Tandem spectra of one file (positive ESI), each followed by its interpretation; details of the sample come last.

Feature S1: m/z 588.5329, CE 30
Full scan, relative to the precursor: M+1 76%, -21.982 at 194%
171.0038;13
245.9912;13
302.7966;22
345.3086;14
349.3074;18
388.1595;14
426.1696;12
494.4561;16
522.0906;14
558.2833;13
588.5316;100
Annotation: Best ion formula, uncertain: C36H71NNaO3+. This ion alone may not settle the call. Elutes at 13.9 min.

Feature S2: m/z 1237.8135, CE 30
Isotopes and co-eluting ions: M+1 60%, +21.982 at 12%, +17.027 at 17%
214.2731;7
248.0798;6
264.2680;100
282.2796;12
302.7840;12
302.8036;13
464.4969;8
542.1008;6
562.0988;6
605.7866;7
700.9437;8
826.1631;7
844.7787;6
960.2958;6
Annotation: C63H117N2O21+; most likely C63H116N2O21 as [M+H]+. No structure assigned. Elutes at 14.0 min.

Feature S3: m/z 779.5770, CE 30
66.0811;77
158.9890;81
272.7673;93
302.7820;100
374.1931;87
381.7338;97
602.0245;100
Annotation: Best ion formula, uncertain: C45H81NO7P+. What was isolated is the M+1 isotope of that ion. Elutes at 13.9 min.

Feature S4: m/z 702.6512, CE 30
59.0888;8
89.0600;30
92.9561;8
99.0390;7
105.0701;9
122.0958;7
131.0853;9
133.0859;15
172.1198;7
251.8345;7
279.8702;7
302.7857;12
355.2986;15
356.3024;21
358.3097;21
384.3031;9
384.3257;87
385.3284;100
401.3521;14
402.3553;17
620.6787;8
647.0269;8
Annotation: Not annotated. The spectrum may be mixed. Elutes at 14.0 min.

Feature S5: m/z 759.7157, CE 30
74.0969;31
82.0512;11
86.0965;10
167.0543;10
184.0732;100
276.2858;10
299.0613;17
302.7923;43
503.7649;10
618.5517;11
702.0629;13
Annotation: No confident match or formula. The spectrum may be mixed. Elutes at 13.9 min.

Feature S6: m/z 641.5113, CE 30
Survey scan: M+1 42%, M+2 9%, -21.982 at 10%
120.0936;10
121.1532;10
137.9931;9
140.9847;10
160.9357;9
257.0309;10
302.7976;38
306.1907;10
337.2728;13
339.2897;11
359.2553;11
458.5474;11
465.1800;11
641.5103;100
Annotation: The ion is C39H70NaO5+. This ion alone may not settle the call. Elutes at 14.1 min.

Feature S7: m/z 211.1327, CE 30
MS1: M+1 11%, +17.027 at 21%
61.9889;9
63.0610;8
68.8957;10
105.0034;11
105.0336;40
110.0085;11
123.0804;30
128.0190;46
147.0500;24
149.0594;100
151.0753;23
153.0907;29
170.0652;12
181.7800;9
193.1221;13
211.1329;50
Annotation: C12H19O3+; most likely C12H18O3 as [M+H]+. No structure assigned. Elutes at 14.0 min.
Fragment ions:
- 105.0336 = C7H5O+
- 123.0804 = C8H11O+ (loss of C4H8O2)
- 149.0594 = C9H9O2+ (loss of C3H10O)
- 151.0753 = C9H11O2+ (loss of C3H8O)
- 153.0907 = C9H13O2+ (loss of C3H6O)
- 193.1221 = C12H17O2+ (loss of H2O)
- 211.1329 = C12H19O3+ (precursor)

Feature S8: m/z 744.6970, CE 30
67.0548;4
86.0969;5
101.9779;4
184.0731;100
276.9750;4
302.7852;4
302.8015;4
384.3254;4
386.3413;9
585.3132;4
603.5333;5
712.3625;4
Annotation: Ranked ion formulas (unconfirmed): C45H95NO4P+ (score 0.08, explains 49%). The spectrum may be mixed. Elutes at 14.0 min.

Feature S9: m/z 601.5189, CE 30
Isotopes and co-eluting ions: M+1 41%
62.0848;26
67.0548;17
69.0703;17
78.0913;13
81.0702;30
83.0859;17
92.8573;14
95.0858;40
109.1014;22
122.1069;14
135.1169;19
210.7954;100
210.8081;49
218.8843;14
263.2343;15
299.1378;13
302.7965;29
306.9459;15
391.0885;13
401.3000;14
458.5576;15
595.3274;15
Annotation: Unassigned. Elutes at 13.9 min.

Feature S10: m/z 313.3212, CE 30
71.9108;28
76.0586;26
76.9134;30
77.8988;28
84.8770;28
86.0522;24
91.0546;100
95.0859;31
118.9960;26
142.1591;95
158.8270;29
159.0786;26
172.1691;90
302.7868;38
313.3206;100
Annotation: Best ion formula, uncertain: C19H41N2O+. The call may need more than this one scan. The spectrum may be mixed. Elutes at 14.1 min.
Fragment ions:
- 91.0546 = C7H7+
- 95.0859 = C7H11+
- 142.1591 = C9H20N+
- 172.1691 = C10H22NO+
- 313.3206 = C19H41N2O+ (precursor)
Possible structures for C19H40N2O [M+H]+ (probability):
- CCCCCCCCNCCC(=O)NCCCCCCCC (in silico), p=0.11
- not listed, p=0.89

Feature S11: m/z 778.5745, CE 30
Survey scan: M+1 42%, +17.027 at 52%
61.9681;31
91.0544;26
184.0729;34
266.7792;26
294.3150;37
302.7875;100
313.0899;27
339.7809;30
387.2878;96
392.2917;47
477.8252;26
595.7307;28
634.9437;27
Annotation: Best ion formula, uncertain: C45H81NO7P+. Some main peaks are unassigned, so the spectrum may be mixed. Elutes at 13.9 min.

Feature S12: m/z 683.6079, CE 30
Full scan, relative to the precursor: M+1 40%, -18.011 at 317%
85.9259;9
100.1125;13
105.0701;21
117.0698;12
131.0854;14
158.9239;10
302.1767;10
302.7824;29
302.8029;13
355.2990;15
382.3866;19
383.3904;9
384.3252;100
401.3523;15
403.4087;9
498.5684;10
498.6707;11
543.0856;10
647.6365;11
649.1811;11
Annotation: Unassigned. Elutes at 14.0 min.

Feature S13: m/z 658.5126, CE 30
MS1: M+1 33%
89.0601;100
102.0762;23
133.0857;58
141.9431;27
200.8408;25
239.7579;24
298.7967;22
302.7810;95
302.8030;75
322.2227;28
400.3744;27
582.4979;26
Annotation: No annotation. Elutes at 13.9 min.

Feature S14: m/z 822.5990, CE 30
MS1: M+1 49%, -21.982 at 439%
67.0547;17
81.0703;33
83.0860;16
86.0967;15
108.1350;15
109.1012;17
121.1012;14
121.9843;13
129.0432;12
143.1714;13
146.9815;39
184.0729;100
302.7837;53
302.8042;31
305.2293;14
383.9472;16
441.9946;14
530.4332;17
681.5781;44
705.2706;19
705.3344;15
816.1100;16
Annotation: The ion is C47H85NO8P+. Elutes at 13.9 min.

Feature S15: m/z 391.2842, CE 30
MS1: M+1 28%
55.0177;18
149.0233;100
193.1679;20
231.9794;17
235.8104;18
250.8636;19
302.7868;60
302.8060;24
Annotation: Not annotated. Elutes at 13.9 min.

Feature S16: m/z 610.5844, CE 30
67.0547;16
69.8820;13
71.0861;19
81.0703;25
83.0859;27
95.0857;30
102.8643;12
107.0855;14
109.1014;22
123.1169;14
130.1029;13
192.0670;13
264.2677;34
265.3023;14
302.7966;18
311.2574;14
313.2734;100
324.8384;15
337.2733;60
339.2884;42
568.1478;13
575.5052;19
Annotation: Unknown. The spectrum may be mixed. Elutes at 13.9 min.

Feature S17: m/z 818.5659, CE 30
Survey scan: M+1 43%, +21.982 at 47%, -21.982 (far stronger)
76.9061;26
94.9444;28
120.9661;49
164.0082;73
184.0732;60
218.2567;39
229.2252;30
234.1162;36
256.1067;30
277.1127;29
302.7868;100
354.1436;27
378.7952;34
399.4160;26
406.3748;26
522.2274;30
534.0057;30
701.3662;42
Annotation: The ion is C45H82NNaO8P+. This ion alone may not settle the call. Some main peaks are unassigned, so the spectrum may be mixed. Elutes at 14.1 min.

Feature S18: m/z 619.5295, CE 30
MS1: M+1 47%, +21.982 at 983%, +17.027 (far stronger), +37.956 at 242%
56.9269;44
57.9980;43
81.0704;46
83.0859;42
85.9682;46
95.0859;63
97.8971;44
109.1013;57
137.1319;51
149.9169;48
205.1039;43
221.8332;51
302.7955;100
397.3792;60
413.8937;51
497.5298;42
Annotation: Best ion formula, uncertain: C39H71O5+. This ion alone may not settle the call. Some main peaks are unassigned, so the spectrum may be mixed. Elutes at 14.0 min.

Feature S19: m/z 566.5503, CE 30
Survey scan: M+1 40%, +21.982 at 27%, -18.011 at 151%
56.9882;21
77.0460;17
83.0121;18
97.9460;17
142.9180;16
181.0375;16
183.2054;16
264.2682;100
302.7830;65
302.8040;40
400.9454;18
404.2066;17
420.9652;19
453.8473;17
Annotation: Best ion formula, uncertain: C36H72NO3+. Some main peaks are unassigned, so the spectrum may be mixed. Elutes at 13.9 min.

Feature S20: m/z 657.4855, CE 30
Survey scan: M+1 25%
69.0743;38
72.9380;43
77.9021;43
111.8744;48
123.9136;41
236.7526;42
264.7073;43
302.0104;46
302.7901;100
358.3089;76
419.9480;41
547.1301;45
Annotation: Best ion formula, uncertain: C39H70KO5+. This ion alone may not settle the call. Some main peaks are unassigned, so the spectrum may be mixed. Elutes at 13.9 min.

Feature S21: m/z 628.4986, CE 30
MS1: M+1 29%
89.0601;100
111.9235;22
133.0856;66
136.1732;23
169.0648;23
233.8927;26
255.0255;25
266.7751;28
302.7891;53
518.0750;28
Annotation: Best ion formula, uncertain: C32H70NO10+. Some main peaks are unassigned, so the spectrum may be mixed. Elutes at 14.0 min.

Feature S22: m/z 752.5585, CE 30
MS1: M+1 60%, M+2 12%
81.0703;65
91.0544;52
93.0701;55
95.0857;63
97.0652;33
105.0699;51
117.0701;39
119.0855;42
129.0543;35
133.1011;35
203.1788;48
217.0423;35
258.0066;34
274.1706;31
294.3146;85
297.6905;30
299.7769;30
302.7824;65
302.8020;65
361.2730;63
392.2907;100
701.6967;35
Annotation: Best ion formula, uncertain: C43H79NO7P+. Elutes at 13.9 min.

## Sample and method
Mass spectrometer: Thermo Q Exactive HF-X Orbitrap
Method: data-dependent MS2, positive mode
Run type: pooled QC
Sample metadata: material: Hep3B Cells; chromatography: Reversed phase; Thermo Accucore C30 (150 x 2.1mm,2.6um)
Dataset: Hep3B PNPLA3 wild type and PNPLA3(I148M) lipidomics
